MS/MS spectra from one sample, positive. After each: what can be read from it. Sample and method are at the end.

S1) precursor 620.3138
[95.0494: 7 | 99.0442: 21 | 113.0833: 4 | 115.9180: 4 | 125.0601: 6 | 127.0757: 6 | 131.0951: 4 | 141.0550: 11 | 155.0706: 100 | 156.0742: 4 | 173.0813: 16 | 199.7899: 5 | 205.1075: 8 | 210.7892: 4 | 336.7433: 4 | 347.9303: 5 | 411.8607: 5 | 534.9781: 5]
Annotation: Likely formula C25H46O16 ([M+NH4]+, ion C25H50NO16+). Likely class: Organooxygen compounds. Confidence 0.87. RT = 166 s.
Structure candidates for C25H46O16 [M+NH4]+, most likely first: 0.04 COCC1OC(OC2C(COC)OC(OC)C(OC)C2OC)C(OC)C(OC)C1OC1OC(CO)C(O)C(O)C1O; 0.04 COCC1OC(CO)C(OCC2OC(CO)C(COCC3OC(CO)C(COC)C(O)C3O)C(O)C2O)C(O)C1O; 0.03 COCC1OC(O)C(OC)C(OC)C1OC1OC(COC)C(OC2OC(CO)C(O)C(OC)C2O)C(OC)C1OC (in silico); 0.89 other
Peak assignments: 205.1075 C9H17O5+; 173.0813 C8H13O4+; 155.0706 C8H11O3+; 141.0550 C7H9O3+; 127.0757 C7H11O2+; 125.0601 C7H9O2+; 99.0442 C5H7O2+; 95.0494 C6H7O+

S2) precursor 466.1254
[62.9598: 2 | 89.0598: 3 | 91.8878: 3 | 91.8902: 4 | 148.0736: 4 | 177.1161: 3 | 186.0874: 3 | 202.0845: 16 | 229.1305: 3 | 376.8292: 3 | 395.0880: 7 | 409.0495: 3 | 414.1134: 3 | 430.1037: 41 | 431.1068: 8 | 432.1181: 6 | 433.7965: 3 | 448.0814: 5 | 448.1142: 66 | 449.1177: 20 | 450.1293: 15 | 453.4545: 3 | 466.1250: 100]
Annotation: Neutral losses: H2O to 448.1142, 2 H2O to 430.1037. No confident formula. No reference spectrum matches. RT = 177 s

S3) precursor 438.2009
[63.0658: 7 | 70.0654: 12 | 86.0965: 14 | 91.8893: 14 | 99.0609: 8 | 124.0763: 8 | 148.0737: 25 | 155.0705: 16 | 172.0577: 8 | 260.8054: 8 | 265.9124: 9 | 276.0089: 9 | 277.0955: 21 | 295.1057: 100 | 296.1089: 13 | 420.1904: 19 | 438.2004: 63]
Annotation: Tentative composition C22H29N3NaO5+. This ion alone may not settle the call. Confidence 0.84. RT = 163 s.
Peak assignments: 438.2004 C22H29N3NaO5+ precursor; 420.1904 C22H27N3NaO4+; 295.1057 C15H16N2NaO3+; 277.0955 C15H14N2NaO2+; 172.0577 C5H11NNaO4+; 155.0705 C8H11O3+; 148.0737 C7H11NNaO+; 124.0763 C7H10NO+; 86.0965 C5H12N+; 70.0654 C4H8N+

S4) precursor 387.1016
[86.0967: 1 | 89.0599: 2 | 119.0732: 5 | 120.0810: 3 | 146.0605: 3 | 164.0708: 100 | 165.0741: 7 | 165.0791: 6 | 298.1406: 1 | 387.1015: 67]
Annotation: [M+H]+ of C19H18N2O5S; best candidate, uncertain: O=C(O)Cc1ccc(CCOc2ccc(CC3SC(=O)NC3=O)cc2)nc1. Likely class: Phenol ethers. Confidence 0.65. RT = 168 s.
Structure candidates for C19H18N2O5S [M+H]+, most likely first: 0.65 O=C(O)Cc1ccc(CCOc2ccc(CC3SC(=O)NC3=O)cc2)nc1; 0.35 other
Peak assignments: 387.1015 C19H19N2O5S+ precursor; 164.0708 C9H10NO2+

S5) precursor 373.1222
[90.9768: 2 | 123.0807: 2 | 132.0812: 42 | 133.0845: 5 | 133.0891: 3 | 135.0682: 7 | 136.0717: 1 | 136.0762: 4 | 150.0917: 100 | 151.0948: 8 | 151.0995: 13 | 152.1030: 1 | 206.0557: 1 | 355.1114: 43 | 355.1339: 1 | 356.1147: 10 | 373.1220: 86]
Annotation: [M+H]+ of C19H20N2O4S, probably Hydroxypioglitazone, CC(O)c1ccc(CCOc2ccc(CC3SC(=O)NC3=O)cc2)nc1. Likely class: Phenol ethers. Confidence 0.83. RT = 167 s.
Structure candidates for C19H20N2O4S [M+H]+, most likely first: 0.83 Hydroxypioglitazone, CC(O)c1ccc(CCOc2ccc(CC3SC(=O)NC3=O)cc2)nc1; 0.06 CCc1ccc(C(O)COc2ccc(CC3SC(=O)NC3=O)cc2)nc1; 0.11 other
Peak assignments: 373.1220 C19H21N2O4S+ precursor; 355.1114 C19H19N2O3S+; 151.0995 C9H13NO+•; 150.0917 C9H12NO+ from *CCc1ccc(C(C)O)cn1; 136.0762 C8H10NO+ from *Cc1ccc(C(C)O)cn1; 132.0812 C9H10N+

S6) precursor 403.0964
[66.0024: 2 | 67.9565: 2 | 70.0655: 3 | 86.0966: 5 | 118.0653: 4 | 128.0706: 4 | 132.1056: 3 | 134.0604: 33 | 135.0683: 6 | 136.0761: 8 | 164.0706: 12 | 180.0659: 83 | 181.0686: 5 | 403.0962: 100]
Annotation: Ranked ion formulas (unconfirmed): C19H19N2O6S+ (score 0.82, explains 88%). If right, neutral C19H18N2O6S, [M+H]+. Assuming C19H19N2O6S+: assigned ions: 180.0659 C9H10NO3+, 164.0706 C9H10NO2+, 136.0761 C8H10NO+, 134.0604 C8H8NO+, 128.0706 C6H10NO2+, 118.0653 C8H8N+, 86.0966 C5H12N+, 70.0655 C4H8N+. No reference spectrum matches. RT = 160 s

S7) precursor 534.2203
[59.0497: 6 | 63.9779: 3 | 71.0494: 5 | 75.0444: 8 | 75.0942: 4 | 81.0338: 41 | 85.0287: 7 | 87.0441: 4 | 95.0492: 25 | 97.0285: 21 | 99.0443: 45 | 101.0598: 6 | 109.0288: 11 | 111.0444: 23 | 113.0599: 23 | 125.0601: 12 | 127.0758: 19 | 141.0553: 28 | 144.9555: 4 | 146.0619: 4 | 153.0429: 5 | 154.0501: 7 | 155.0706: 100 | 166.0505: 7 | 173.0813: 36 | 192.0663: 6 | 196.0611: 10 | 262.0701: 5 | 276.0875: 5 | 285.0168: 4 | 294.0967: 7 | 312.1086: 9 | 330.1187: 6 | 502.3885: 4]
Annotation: Ranked ion formulas (unconfirmed): C23H36NO13+ (score 0.50, explains 100%). If right, neutral C23H32O13, [M+NH4]+. Assuming C23H36NO13+: main product ions: 330.1187 C14H20NO8+, 312.1086 C14H18NO7+, 294.0967 C14H16NO6+, 276.0875 C14H14NO5+, 196.0611 C9H10NO4+, 192.0663 C10H10NO3+, 173.0813 C8H13O4+, 166.0505 C8H8NO3+, 155.0706 C8H11O3+, 154.0501 C7H8NO3+, 141.0553 C7H9O3+, 127.0758 C7H11O2+, 125.0601 C7H9O2+, 113.0599 C6H9O2+, 111.0444 C6H7O2+, 109.0288 C6H5O2+, 101.0598 C5H9O2+, 99.0443 C5H7O2+, 97.0285 C5H5O2+, 95.0492 C6H7O+, 87.0441 C4H7O2+, 85.0287 C4H5O2+, 81.0338 C5H5O+, 75.0444 C3H7O2+, 71.0494 C4H7O+, 59.0497 C3H7O+. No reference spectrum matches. RT = 175 s

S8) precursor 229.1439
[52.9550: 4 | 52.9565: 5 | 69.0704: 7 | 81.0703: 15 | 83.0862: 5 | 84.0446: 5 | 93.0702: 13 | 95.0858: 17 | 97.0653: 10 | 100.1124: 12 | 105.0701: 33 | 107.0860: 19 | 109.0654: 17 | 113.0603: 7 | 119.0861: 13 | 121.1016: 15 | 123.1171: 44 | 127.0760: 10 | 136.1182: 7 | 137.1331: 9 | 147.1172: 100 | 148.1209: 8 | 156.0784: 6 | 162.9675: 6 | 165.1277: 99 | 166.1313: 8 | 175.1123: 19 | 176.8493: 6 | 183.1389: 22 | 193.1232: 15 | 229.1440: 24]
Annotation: A weak lead: FA 12:2;O2, C12H20O4, [M+H]+. Confidence 0.52. RT = 178 s.
Peak assignments: 229.1440 C12H21O4+ precursor; 193.1232 C12H17O2+; 183.1389 C11H19O2+; 175.1123 C12H15O+; 165.1277 C11H17O+; 147.1172 C11H15+; 137.1331 C10H17+; 127.0760 C7H11O2+; 123.1171 C9H15+; 121.1016 C9H13+; 119.0861 C9H11+; 113.0603 C6H9O2+; 109.0654 C7H9O+; 107.0860 C8H11+; 105.0701 C8H9+; 97.0653 C6H9O+; 95.0858 C7H11+; 93.0702 C7H9+; 83.0862 C6H11+; 81.0703 C6H9+; 69.0704 C5H9+

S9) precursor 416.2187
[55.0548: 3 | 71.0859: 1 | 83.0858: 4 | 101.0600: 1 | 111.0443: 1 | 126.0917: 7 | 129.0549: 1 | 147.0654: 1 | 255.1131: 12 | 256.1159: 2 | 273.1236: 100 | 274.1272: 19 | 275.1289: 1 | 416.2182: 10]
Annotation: Tentative composition C22H30N3O5+. Confidence 0.62. RT = 154 s.
Peak assignments: 416.2182 C22H30N3O5+ precursor; 273.1236 C15H17N2O3+; 255.1131 C15H15N2O2+; 126.0917 C7H12NO+; 83.0858 C6H11+

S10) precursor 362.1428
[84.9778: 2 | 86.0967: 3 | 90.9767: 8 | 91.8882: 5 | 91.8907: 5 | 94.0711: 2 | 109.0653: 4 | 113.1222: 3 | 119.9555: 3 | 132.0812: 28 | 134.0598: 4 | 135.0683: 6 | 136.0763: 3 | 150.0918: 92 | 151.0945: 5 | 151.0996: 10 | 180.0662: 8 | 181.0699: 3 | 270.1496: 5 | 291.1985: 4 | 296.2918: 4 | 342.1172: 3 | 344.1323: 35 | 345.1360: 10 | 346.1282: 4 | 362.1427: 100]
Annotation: Neutral losses: H2O to 344.1323. Ranked ion formulas (unconfirmed): C13H25NNaO9+ (score 0.61, explains 62%); C19H24NO4S+ (score 0.39, explains 66%). If right, neutral C13H25NO9, [M+Na]+. Assuming C13H25NNaO9+: main product ions: 344.1323 C13H23NNaO8+, 180.0662 C9H10NO3+, 150.0918 C9H12NO+, 132.0812 C9H10N+, 109.0653 C7H9O+. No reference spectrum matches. RT = 179 s

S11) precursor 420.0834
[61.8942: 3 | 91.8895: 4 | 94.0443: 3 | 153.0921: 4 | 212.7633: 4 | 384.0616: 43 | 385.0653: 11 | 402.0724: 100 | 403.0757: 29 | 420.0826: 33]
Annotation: Neutral losses: H2O to 402.0724, 2 H2O to 384.0616. No confident formula. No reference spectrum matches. RT = 187 s

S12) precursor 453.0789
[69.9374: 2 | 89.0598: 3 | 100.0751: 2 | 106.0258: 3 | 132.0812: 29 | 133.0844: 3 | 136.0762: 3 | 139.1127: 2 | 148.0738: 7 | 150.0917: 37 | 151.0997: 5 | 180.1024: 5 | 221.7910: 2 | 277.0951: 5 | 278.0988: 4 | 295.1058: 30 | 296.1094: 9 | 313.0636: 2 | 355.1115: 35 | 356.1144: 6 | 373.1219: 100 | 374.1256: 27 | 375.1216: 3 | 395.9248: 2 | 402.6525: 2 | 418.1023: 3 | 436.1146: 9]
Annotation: Tentative composition C19H21N2O7S2+. Likely class: Phenol ethers. Confidence 0.69. RT = 173 s.
Structure candidates for C19H20N2O7S2 [M+H]+, most likely first: 0.05 CCc1ccc(C(COc2ccc(CC3SC(=O)NC3=O)cc2)OS(=O)(=O)O)nc1 (in silico); 0.05 CC(OS(=O)(=O)O)c1ccc(CCOc2ccc(CC3SC(=O)NC3=O)cc2)nc1 (in silico); 0.90 other
Peak assignments: 373.1219 C19H21N2O4S+; 355.1115 C19H19N2O3S+; 180.1024 C10H14NO2+; 150.0917 C9H12NO+; 132.0812 C9H10N+

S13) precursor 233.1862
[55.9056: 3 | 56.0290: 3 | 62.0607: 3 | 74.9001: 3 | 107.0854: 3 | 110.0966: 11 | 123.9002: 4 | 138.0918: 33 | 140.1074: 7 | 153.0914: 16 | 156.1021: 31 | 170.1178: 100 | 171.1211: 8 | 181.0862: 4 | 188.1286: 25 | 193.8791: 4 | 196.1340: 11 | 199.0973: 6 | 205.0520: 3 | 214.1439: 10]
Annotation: Likely formula C11H21NO3 ([M+NH4]+, ion C11H25N2O3+). Confidence 0.79. RT = 152 s.
Peak assignments: 188.1286 C9H18NO3+; 170.1178 C9H16NO2+; 156.1021 C8H14NO2+; 140.1074 C8H14NO+; 138.0918 C8H12NO+; 110.0966 C7H12N+

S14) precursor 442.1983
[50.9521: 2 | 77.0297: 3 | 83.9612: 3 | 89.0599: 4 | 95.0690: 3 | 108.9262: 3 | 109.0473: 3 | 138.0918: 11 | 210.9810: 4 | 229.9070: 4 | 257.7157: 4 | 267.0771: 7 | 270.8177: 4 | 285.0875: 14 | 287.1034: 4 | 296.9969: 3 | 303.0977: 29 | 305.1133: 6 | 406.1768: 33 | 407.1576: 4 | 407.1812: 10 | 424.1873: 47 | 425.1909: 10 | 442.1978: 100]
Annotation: Likely formula C23H27N3O6 ([M+H]+, ion C23H28N3O6+). Confidence 0.83. RT = 184 s.
Peak assignments: 442.1978 C23H28N3O6+ precursor; 424.1873 C23H26N3O5+; 406.1768 C23H24N3O4+; 305.1133 C15H17N2O5+; 303.0977 C15H15N2O5+; 287.1034 C15H15N2O4+; 285.0875 C15H13N2O4+; 267.0771 C15H11N2O3+; 138.0918 C8H12NO+

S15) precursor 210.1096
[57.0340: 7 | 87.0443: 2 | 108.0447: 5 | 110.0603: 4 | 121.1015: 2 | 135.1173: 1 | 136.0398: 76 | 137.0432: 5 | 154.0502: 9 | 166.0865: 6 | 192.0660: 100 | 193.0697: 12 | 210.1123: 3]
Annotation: Tentative composition C9H17NNaO3+. This ion alone may not settle the call. Much of the strong signal is not assigned to this ion. RT = 154 s

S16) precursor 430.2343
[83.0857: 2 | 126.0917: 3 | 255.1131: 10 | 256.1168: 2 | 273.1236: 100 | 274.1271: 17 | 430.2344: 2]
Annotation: Likely formula C23H31N3O5 ([M+H]+, ion C23H32N3O5+). Confidence 0.73. RT = 169 s.
Peak assignments: 430.2344 C23H32N3O5+ precursor; 273.1236 C15H17N2O3+; 255.1131 C15H15N2O2+

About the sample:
Organism or sample type: Homo sapiens
MS platform: Q Exactive
Preparation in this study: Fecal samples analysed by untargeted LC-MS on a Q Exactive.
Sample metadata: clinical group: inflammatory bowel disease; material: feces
Data set: IBD Stool Samples Metabolomics
Keywords: metabolomics, LCMS, Untargeted Metabolomics, Stool
